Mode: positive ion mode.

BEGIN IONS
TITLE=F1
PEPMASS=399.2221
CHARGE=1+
57.070 15 C4H9+
71.086 17 C5H11+
73.029 83 C3H5O2+
89.060 100 C4H9O2+
129.054 8 C6H9O3+
133.086 46
199.073 9
330.855 28
342.867 7
347.859 9
348.867 13
375.852 7
380.865 9
380.908 6
END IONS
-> Best ion formula, uncertain: C17H35O10+. Elutes at 13 s.
Structure candidates for C17H34O10 [M+H]+, most likely first: O=C(O)CCOCCOCCOCCOCCOCCOCCOCCO, p=0.36; none of these, p=0.64

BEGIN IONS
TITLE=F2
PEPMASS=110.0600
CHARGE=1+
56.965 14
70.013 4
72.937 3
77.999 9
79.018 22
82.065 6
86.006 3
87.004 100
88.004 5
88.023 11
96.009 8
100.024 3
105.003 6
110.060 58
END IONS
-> Best ion formula, uncertain: C6H8NO+. This scan alone may not settle the call. Some main peaks are unassigned, so the spectrum may be mixed. Elutes at 13 s.

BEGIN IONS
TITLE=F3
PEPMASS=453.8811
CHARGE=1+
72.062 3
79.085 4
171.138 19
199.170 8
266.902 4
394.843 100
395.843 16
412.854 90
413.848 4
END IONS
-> Likely inorganic or metal-containing ion. Elutes at 13 s.

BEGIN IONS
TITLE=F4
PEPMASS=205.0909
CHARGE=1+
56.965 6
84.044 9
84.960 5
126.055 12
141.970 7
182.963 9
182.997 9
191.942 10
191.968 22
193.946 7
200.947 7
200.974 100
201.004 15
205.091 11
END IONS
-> Formula: undetermined. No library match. Elutes at 13 s.

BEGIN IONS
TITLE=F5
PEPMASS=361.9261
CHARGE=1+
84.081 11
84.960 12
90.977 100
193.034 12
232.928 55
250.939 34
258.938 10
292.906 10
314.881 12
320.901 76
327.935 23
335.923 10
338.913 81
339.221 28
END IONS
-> Likely inorganic or metal-containing ion. Elutes at 14 s.

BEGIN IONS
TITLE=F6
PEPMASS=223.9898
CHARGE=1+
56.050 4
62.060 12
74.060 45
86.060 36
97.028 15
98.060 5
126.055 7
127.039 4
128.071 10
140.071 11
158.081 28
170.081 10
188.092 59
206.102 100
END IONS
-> Likely inorganic or metal-containing ion. This scan alone may not settle the call. Elutes at 14 s.

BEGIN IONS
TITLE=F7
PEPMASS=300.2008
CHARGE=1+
61.029 81 C2H5O2+
73.029 26 C3H5O2+
81.034 33 C5H5O+
84.081 78
85.028 100 C4H5O2+
89.060 27 C4H9O2+
91.039 80 C3H7O3+
97.028 52 C5H5O2+
110.071 21
127.039 31 C6H7O3+ (C6H23NO4 lost)
129.102 17
130.086 22
156.077 21
211.106 34
END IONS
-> Best ion formula, uncertain: C12H30NO7+. This scan alone may not settle the call. Elutes at 14 s.

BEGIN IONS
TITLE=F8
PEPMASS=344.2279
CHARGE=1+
84.081 100
85.029 11 C4H5O2+
89.060 24 C4H9O2+
130.086 65
133.086 11
162.076 11 C6H12NO4+ (C8H22O4 lost)
196.868 28
198.085 12
215.103 9
283.161 18
289.111 11
307.121 33
308.123 26
326.140 15
END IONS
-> Composition C14H34NO8+; not identified further. This scan alone may not settle the call. Elutes at 15 s.

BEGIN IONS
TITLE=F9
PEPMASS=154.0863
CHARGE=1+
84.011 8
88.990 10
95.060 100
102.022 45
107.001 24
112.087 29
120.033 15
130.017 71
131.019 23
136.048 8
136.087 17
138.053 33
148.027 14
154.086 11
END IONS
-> Best ion formula, uncertain: C8H12NO2+. This scan alone may not settle the call. Some main peaks are unassigned, so the spectrum may be mixed. Elutes at 15 s.

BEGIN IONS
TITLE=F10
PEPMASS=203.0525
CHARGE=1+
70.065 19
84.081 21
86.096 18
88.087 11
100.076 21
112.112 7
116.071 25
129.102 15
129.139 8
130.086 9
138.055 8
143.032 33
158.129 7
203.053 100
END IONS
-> Losses from the precursor: C2H4O2 to 143.032. Low-mass fragments fit 138.055 C7H8NO2+. Formula: undetermined. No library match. Elutes at 15 s.

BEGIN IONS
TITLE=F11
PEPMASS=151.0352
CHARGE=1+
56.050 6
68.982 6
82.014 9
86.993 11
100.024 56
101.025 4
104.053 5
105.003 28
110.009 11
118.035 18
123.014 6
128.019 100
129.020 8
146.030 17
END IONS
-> Reads as magnesium adduct ion (MgC5H7N2O2+). Elutes at 15 s.

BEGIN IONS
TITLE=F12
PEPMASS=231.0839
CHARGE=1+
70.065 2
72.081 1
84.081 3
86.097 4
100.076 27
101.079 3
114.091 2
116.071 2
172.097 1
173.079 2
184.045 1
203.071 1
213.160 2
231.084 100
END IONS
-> Low-mass fragments fit 100.076 C5H10NO+, 84.081 C5H10N+, 70.065 C4H8N+. Formula: undetermined. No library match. Elutes at 16 s.

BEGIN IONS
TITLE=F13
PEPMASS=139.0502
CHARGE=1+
56.965 2
74.097 6
93.045 11 C5H5N2+ (CH2O2 lost)
93.070 4
95.060 18 C5H7N2+ (CO2 lost)
98.975 5
116.986 6
121.040 81 C6H5N2O+ (H2O lost)
121.065 54
122.043 4
122.068 8
128.019 2
134.996 6
139.050 100 precursor
END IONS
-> Tentatively Urocanic acid, O=C(O)C=Cc1cnc[nH]1 (C6H6N2O2, [M+H]+). Elutes at 17 s.
Structure candidates for C6H6N2O2 [M+H]+, most likely first: Urocanic acid, O=C(O)C=Cc1cnc[nH]1, p=0.62; none of these, p=0.38

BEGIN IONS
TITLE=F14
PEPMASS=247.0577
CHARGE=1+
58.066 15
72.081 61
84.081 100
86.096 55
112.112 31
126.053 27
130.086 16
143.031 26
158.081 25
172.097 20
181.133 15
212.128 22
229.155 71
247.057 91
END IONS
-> Low-mass fragments fit 158.081 C7H12NO3+, 130.086 C6H12NO2+, 86.096 C5H12N+, 84.081 C5H10N+, 72.081 C4H10N+, 58.066 C3H8N+. Possible markers: 86.096 (leucine or isoleucine immonium), 84.081 (lysine or pipecolate immonium). Formula: undetermined. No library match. Elutes at 17 s.

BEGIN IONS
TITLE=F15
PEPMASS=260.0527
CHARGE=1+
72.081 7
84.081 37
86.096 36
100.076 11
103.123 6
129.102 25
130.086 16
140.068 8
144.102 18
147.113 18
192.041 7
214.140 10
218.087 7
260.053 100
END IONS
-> Likely inorganic or metal-containing ion. This scan alone may not settle the call. Elutes at 17 s.

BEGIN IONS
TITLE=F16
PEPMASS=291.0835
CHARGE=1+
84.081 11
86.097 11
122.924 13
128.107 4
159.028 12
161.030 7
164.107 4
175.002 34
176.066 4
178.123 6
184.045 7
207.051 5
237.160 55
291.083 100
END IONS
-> Low-mass fragments fit 128.107 C7H14NO+, 86.097 C5H12N+, 84.081 C5H10N+. Possible markers: 86.097 (leucine or isoleucine immonium), 84.081 (lysine or pipecolate immonium). Formula: undetermined. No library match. Elutes at 17 s.

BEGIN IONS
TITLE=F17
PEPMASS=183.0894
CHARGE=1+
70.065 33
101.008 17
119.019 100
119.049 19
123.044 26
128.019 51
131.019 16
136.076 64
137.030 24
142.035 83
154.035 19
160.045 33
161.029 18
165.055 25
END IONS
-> Low-mass fragments fit 136.076 C8H10NO+, 123.044 C7H7O2+, 70.065 C4H8N+. Possible markers: 136.076 (tyrosine immonium), 70.065 (proline immonium). Formula: undetermined. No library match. Elutes at 18 s.

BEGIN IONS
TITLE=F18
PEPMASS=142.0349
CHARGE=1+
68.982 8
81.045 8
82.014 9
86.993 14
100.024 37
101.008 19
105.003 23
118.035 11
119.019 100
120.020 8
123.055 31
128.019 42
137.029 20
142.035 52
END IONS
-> Losses from the precursor: C2H2O to 100.024. Formula: undetermined. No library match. Elutes at 18 s.

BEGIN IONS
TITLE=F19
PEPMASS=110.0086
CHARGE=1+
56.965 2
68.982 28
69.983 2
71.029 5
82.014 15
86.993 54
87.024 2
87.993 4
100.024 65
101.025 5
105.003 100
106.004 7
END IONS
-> Reads as magnesium adduct ion (MgC3H4NO2+). Elutes at 18 s.

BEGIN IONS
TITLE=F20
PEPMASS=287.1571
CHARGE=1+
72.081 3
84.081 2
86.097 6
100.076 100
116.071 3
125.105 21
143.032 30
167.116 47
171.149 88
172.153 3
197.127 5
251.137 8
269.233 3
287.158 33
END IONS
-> Losses from the precursor: C6H10O5 to 125.105. Low-mass fragments fit 171.149 C9H19N2O+, 100.076 C5H10NO+, 86.097 C5H12N+. Formula: undetermined. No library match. Elutes at 18 s.

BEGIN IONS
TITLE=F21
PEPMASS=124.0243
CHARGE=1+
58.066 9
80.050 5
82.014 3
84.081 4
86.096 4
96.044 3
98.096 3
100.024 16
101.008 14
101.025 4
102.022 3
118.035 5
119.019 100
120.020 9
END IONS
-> Reads as magnesium adduct ion (MgC4H6NO2+). Elutes at 19 s.

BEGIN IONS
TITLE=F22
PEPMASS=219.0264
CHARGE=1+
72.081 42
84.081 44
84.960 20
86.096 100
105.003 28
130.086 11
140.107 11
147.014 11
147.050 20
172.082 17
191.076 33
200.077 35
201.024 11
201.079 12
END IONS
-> Formula: undetermined. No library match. Elutes at 19 s.

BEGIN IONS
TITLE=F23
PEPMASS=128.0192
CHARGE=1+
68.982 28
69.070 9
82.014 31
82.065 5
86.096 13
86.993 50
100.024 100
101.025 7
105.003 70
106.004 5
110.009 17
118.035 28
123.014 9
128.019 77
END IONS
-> Reads as magnesium adduct ion (MgC3H6NO3+). Elutes at 19 s.

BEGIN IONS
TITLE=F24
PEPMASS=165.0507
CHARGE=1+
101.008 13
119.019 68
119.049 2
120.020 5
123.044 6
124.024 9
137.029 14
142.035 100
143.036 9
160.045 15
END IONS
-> Reads as magnesium adduct ion (MgC6H9N2O2+). Elutes at 19 s.

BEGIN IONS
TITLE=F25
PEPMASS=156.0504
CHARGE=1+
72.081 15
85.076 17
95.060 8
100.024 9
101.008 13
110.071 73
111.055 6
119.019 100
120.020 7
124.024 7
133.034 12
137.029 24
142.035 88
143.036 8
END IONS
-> Reads as magnesium adduct ion (MgC5H10NO3+). Elutes at 20 s.

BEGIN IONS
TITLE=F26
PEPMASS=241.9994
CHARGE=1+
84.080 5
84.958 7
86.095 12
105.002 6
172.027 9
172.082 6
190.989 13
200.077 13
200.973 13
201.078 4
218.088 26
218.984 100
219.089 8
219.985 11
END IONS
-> Likely inorganic or metal-containing ion. This scan alone may not settle the call. Elutes at 20 s.

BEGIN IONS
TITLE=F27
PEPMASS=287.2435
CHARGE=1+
70.065 3
72.081 4
84.081 3
86.097 6 C5H12N+
100.076 100 C5H10NO+ (*CCCNC(C)=O)
110.071 4
121.065 7 C8H9O+ (C6H22N4O lost)
126.055 4
138.091 3
156.077 6 C6H10N3O2+ (C8H21N lost)
171.149 86 C9H19N2O+ (*CCCCNCCCNC(C)=O)
172.153 4
269.233 4
287.244 18 precursor
END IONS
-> [M+H]+ of C14H30N4O2, probably N1,N12-Diacetylspermine, CC(=O)NCCCNCCCCNCCCNC(C)=O. Likely class: Carboximidic acids and derivatives. Elutes at 20 s.
Structure candidates for C14H30N4O2 [M+H]+, most likely first: N1,N12-Diacetylspermine, CC(=O)NCCCNCCCCNCCCNC(C)=O, p=0.71; none of these, p=0.29

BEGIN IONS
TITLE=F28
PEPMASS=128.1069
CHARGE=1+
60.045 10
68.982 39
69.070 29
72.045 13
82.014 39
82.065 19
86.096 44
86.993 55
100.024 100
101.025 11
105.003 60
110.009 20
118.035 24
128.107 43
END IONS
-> Best ion formula, uncertain: C7H14NO+. Some main peaks are unassigned, so the spectrum may be mixed. Elutes at 21 s.

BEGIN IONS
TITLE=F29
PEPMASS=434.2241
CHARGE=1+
70.065 100 C4H8N+
72.081 25 C4H10N+
112.086 37
169.093 32
175.115 38
201.064 21
211.102 21
226.086 22 C14H12NO2+
232.111 32
272.161 29 C12H22N3O4+ (C5H10N2O4 lost)
314.168 26 C9H24N5O7+ (C8H8O lost)
337.156 28
339.140 22
398.182 25
END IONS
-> C17H32N5O8+; most likely C17H31N5O8 as [M+H]+. No structure assigned. This scan alone may not settle the call. Elutes at 21 s.

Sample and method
Organism: Homo sapiens
MS platform: Q Exactive
Study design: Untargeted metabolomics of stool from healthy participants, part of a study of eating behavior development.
Extract: ethanol-water (9:1)
Material: stool
Method: C18 RP-UHPLC, Q Exactive, positive mode
Clinical group: healthy
Dataset: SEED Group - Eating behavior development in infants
